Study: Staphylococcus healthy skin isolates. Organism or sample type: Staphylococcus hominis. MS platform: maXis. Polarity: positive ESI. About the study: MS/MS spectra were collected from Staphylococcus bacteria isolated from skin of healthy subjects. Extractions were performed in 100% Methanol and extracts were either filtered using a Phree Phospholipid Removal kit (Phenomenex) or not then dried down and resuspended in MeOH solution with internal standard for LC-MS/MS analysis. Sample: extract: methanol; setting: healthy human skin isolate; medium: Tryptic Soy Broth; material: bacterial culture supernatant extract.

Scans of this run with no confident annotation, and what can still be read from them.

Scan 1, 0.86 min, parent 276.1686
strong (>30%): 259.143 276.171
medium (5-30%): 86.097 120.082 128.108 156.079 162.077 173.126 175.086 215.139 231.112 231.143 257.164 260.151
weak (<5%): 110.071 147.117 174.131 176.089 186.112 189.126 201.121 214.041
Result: Ion C15H22N3O2+, likely [M+H]+ of C15H21N3O2; structure open. This scan alone may not settle the call. Confidence 0.72.
Peaks: 86.097 C5H12N+; 110.071 C5H8N3+; 120.082 C8H10N+; 128.108 C7H14NO+; 147.117 C11H15+; 156.079 C11H10N+; 175.086 C10H11N2O+; 189.126 C13H17O+ (loss of C2H5N3O); 231.112 C13H15N2O2+ (loss of C2H7N); 259.143 C15H19N2O2+ (loss of NH3); 276.171 C15H22N3O2+ (precursor)

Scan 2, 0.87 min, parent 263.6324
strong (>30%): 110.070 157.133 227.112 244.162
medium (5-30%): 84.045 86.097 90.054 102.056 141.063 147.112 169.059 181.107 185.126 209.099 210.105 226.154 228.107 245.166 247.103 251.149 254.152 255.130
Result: Unassigned.

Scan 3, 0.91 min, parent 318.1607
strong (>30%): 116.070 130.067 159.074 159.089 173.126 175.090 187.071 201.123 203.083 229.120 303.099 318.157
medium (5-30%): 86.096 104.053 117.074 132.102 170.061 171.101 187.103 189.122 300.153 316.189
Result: Mass differences fit H2O to 300.153. Fragments with one fitting formula: 116.070 C5H10NO2+, 86.096 C5H12N+. Commonly read as 86.096 (leucine or isoleucine immonium), though other structures fit.

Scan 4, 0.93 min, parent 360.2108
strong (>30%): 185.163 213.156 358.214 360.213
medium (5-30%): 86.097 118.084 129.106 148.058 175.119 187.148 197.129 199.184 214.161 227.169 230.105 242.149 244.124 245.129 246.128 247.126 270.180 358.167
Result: Ion C16H30N3O6+, likely [M+H]+ of C16H29N3O6; structure open.

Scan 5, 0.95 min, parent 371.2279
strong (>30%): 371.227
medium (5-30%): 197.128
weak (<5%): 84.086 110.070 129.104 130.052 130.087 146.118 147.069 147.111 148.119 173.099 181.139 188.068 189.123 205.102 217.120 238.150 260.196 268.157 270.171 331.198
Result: Ion formula probably C17H31N4O5+. This scan alone may not settle the call. Confidence 0.81.
Peaks: 110.070 C5H8N3+; 130.087 C6H12NO2+; 146.118 C7H16NO2+; 189.123 C8H17N2O3+; 197.128 C10H17N2O2+; 260.196 C12H26N3O3+; 268.157 C14H22NO4+; 270.171 C14H24NO4+; 331.198 C14H27N4O5+ (loss of C3H4); 371.227 C17H31N4O5+ (precursor)

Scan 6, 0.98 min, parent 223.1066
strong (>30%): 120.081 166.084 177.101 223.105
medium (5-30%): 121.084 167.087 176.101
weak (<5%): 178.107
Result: [M+H]+ of C11H14N2O3; probably Glycyl-phenylalanine, NCC(=O)NC(Cc1ccccc1)C(=O)O or a near isomer. Likely class: Carboxylic acids and derivatives. Confidence 0.89.
Peaks: 120.081 C8H10N+; 166.084 C9H12NO2+ (loss of C2H3NO); 177.101 C10H13N2O+ (loss of CH2O2); 223.105 C11H15N2O3+ (precursor)
Ranked candidates for C11H14N2O3 [M+H]+: Glycyl-phenylalanine, NCC(=O)NC(Cc1ccccc1)C(=O)O, p=0.89; other, p=0.11

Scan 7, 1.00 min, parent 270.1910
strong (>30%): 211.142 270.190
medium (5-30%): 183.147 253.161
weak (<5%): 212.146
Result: Tentatively cyclo(L-Leu-Arg), CC(C)CC1NC(=O)C(CCCNC(=N)N)NC1=O or a related isomer (C12H23N5O2, [M+H]+). Likely class: Carboxylic acids and derivatives. Confidence 0.51.
Ranked candidates for C12H23N5O2 [M+H]+: cyclo(L-Leu-Arg), CC(C)CC1NC(=O)C(CCCNC(=N)N)NC1=O, p=0.36; CCC(C)C1NC(=O)C(CCCNC(=N)N)NC1=O (in silico), p=0.08; other, p=0.56

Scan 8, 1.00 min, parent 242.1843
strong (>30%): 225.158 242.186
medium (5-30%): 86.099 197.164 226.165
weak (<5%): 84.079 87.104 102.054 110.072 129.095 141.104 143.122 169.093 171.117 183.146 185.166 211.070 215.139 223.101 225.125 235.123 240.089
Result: Composition C12H24N3O2+; not identified further. This scan alone may not settle the call. Confidence 0.92.
Peaks: 84.079 C5H10N+; 102.054 C4H8NO2+; 110.072 C5H8N3+; 141.104 C7H13N2O+; 185.166 C10H21N2O+ (loss of C2H3NO); 197.164 C11H21N2O+ (loss of CH3NO); 225.158 C12H21N2O2+ (loss of NH3); 242.186 C12H24N3O2+ (precursor)
Ranked candidates for C12H23N3O2 [M+H]+: 3-(4-aminobutyl)-6-(2-methylpropyl)piperazine-2,5-dione, CC(C)CC1NC(=O)C(CCCCN)NC1=O, p=0.33; 3-(4-aminobutyl)-6-[(2S)-butan-2-yl]piperazine-2,5-dione, CCC(C)C1NC(=O)C(CCCCN)NC1=O (in silico), p=0.08; other, p=0.59

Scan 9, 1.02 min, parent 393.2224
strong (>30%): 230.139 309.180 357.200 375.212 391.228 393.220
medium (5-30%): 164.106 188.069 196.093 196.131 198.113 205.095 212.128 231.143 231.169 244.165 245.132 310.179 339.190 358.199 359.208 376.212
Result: Ion formula probably C17H33N2O8+. This scan alone may not settle the call. Confidence 0.83.
Peaks: 164.106 C10H14NO+; 188.069 C11H10NO2+; 196.131 C11H18NO2+; 198.113 C10H16NO3+; 205.095 C11H13N2O2+; 212.128 C11H18NO3+; 230.139 C11H20NO4+; 231.169 C11H23N2O3+; 309.180 C16H25N2O4+ (loss of CH8O4); 339.190 C17H27N2O5+ (loss of 3 H2O); 357.200 C17H29N2O6+ (loss of 2 H2O); 375.212 C17H31N2O7+ (loss of H2O); 393.220 C17H33N2O8+ (precursor)

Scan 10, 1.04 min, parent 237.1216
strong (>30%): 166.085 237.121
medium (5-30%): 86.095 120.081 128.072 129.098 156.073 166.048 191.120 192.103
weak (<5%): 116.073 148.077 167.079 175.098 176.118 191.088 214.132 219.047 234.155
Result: [M+H]+ of C12H16N2O3; probably Ala-phe, CC(N)C(=O)NC(Cc1ccccc1)C(=O)O or a near isomer. Likely class: Carboxylic acids and derivatives. Confidence 0.74.
Peaks: 86.095 C5H12N+; 120.081 C8H10N+; 128.072 C6H10NO2+; 148.077 C9H10NO+ (loss of C3H7NO2); 166.048 C8H8NO3+ (loss of C4H9N); 166.085 C9H12NO2+ (loss of C3H5NO); 192.103 C11H14NO2+ (loss of CH3NO); 237.121 C12H17N2O3+ (precursor)
Ranked candidates for C12H16N2O3 [M+H]+: Ala-phe, CC(N)C(=O)NC(Cc1ccccc1)C(=O)O, p=0.43; other, p=0.57

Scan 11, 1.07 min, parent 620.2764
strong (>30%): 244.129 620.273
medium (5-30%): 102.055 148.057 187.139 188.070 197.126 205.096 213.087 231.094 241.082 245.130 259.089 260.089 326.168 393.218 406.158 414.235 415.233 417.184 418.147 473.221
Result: Ion C25H42N5O13+, likely [M+H]+ of C25H41N5O13; structure open. Likely class: Polypeptides. This scan alone may not settle the call. Confidence 0.90.
Peaks: 102.055 C4H8NO2+; 188.070 C11H10NO2+; 205.096 C11H13N2O2+; 213.087 C9H13N2O4+; 241.082 C10H13N2O5+; 244.129 C10H18N3O4+; 418.147 C16H24N3O10+; 620.273 C25H42N5O13+ (precursor)

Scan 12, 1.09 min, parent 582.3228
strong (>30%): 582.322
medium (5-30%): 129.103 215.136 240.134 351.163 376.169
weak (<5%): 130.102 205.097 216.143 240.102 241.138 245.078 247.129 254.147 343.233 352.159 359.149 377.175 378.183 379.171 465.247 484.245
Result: Ion C26H44N7O8+, likely [M+H]+ of C26H43N7O8; structure open. Confidence 0.83.
Peaks: 129.103 C6H13N2O+; 205.097 C11H13N2O2+; 216.143 C8H18N5O2+; 240.134 C11H18N3O3+; 359.149 C20H23O6+; 378.183 C15H28N3O8+; 484.245 C21H34N5O8+ (loss of C5H10N2); 582.322 C26H44N7O8+ (precursor)
Ranked candidates for C26H43N7O8 [M+H]+: CC(C)C(NC(=O)C1CCCN1C(=O)C(CCCCN)NC(=O)C(CCC(N)=O)NC(=O)C1CCC(=O)N1)C(=O)O (in silico), p=0.15; other, p=0.85

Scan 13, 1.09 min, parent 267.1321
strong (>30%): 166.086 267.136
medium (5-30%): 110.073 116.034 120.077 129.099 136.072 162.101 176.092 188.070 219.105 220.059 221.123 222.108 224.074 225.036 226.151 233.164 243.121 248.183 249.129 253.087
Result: Composition C13H19N2O4+; not identified further. This scan alone may not settle the call.

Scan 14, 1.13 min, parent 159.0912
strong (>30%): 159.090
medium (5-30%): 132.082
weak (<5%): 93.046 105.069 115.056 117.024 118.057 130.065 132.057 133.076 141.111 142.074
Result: Ion C10H11N2+, likely [M+H]+ of C10H10N2; structure open. Confidence 0.81.
Peaks: 93.046 C5H5N2+ (loss of C5H6); 105.069 C8H9+ (loss of C2H2N2); 130.065 C9H8N+ (loss of CH3N); 132.082 C9H10N+ (loss of HCN); 133.076 C8H9N2+ (loss of C2H2); 159.090 C10H11N2+ (precursor)
Ranked candidates for C10H10N2 [M+H]+: 1,5-Naphthalenediamine, Nc1cccc2c(N)cccc12, p=0.34; 1,2,3,4-tetrahydropyrrolo[2,3-b]indole, c1ccc2c3c([nH]c2c1)NCC3, p=0.14; 2,4,6,8-tetrahydropyrrolo[3,4-f]isoindole, c1[nH]cc2c1Cc1c[nH]cc1C2, p=0.07; 2-(1H-indol-3-yl)ethanimine, N=CCc1c[nH]c2ccccc12, p=0.03; 1,4 Naphthalene diamine, Nc1ccc(N)c2ccccc12, p=0.03; other, p=0.39

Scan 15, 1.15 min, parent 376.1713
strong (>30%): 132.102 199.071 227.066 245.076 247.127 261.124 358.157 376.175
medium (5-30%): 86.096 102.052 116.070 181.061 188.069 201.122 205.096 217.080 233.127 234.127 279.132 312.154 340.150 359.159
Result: Ion formula probably C15H26N3O8+. This scan alone may not settle the call. Confidence 0.68.
Peaks: 86.096 C5H12N+; 116.070 C5H10NO2+; 132.102 C6H14NO2+; 181.061 C8H9N2O3+; 188.069 C11H10NO2+; 199.071 C8H11N2O4+; 201.122 C9H17N2O3+; 205.096 C11H13N2O2+; 217.080 C8H13N2O5+; 227.066 C9H11N2O5+; 233.127 C13H17N2O2+; 245.076 C9H13N2O6+; 247.127 C10H19N2O5+; 261.124 C14H17N2O3+; 279.132 C14H19N2O4+ (loss of CH7NO4); 312.154 C14H22N3O5+ (loss of CH2O2 + H2O); 340.150 C15H22N3O6+ (loss of 2 H2O); 358.157 C15H24N3O7+ (loss of H2O); 376.175 C15H26N3O8+ (precursor)

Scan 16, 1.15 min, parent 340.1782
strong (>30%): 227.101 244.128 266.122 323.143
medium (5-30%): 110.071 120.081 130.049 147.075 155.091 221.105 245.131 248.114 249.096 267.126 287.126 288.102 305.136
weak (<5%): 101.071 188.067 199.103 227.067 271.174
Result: Ion formula probably C18H22N5O2+. This scan alone may not settle the call. Much of the strong signal is not assigned to this ion.

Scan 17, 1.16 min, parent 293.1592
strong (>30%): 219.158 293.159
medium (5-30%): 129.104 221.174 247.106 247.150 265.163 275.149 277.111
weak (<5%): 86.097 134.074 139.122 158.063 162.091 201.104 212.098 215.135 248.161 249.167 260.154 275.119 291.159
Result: Ion formula probably C14H21N4O3+.

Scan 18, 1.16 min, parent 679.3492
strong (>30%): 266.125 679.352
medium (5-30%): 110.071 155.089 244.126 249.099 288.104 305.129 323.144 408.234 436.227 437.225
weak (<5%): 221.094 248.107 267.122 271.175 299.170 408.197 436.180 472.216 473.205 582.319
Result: Ion formula probably C29H47N10O9+. This scan alone may not settle the call. Confidence 0.70.
Peaks: 110.071 C5H8N3+; 679.352 C29H47N10O9+ (precursor)
Ranked candidates for C29H46N10O9 [M+H]+: CC(C)CC(NC(=O)CNC(=O)C(CCC(N)=O)NC(=O)C(N)Cc1cnc[nH]1)C(=O)N1CCCC1C(=O)NC(CCC(N)=O)C(=O)O, p=0.24; CC(NC(=O)C(NC(=O)C(Cc1cnc[nH]1)NC(=O)C(N)CCC(N)=O)C(C)C)C(=O)N1CCCC1C(=O)NC(CCC(N)=O)C(=O)O (in silico), p=0.03; other, p=0.73

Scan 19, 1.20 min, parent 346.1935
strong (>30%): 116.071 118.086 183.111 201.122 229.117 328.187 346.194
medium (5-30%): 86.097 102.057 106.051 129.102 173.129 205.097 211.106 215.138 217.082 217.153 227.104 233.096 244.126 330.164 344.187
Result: Tentatively Glu-Val-Val, CC(C)C(NC(=O)C(NC(=O)C(N)CCC(=O)O)C(C)C)C(=O)O or a related isomer (C15H27N3O6, [M+H]+). Confidence 0.51.
Peaks: 86.097 C5H12N+; 102.057 C4H8NO2+; 106.051 C3H8NO3+; 116.071 C5H10NO2+; 118.086 C5H12NO2+; 129.102 C6H13N2O+; 173.129 C8H17N2O2+; 183.111 C9H15N2O2+; 201.122 C9H17N2O3+; 211.106 C10H15N2O3+; 215.138 C10H19N2O3+; 217.082 C8H13N2O5+; 217.153 C10H21N2O3+; 227.104 C10H15N2O4+; 229.117 C10H17N2O4+; 244.126 C10H18N3O4+; 328.187 C15H26N3O5+ (loss of H2O); 330.164 C14H24N3O6+ (loss of CH4)
Ranked candidates for C15H27N3O6 [M+H]+: Glu-Val-Val, CC(C)C(NC(=O)C(NC(=O)C(N)CCC(=O)O)C(C)C)C(=O)O, p=0.36; other, p=0.64

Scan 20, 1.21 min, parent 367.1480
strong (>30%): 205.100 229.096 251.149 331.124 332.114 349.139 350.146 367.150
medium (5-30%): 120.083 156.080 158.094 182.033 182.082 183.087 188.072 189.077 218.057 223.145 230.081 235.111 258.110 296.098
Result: Ion C17H23N2O7+, likely [M+H]+ of C17H22N2O7; structure open. This scan alone may not settle the call. Confidence 0.92.
Peaks: 156.080 C11H10N+; 182.082 C9H12NO3+; 183.087 C6H15O6+; 188.072 C11H10NO2+; 205.100 C16H13+; 223.145 C12H19N2O2+; 229.096 C13H13N2O2+; 230.081 C13H12NO3+; 258.110 C15H16NO3+; 332.114 C17H18NO6+ (loss of H2O + NH3); 349.139 C17H21N2O6+ (loss of H2O); 367.150 C17H23N2O7+ (precursor)

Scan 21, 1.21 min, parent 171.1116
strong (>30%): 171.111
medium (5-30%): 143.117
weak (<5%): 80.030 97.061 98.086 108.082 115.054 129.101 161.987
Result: Composition C8H15N2O2+; not identified further. This scan alone may not settle the call.

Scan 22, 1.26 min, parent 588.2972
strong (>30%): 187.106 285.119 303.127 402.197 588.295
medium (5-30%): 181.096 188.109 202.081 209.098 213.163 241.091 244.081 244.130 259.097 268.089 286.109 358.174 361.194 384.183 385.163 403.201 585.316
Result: Ion formula probably C24H42N7O10+. Confidence 0.78.
Peaks: 181.096 C9H13N2O2+; 187.106 C8H15N2O3+; 213.163 C16H21+; 588.295 C24H42N7O10+ (precursor)
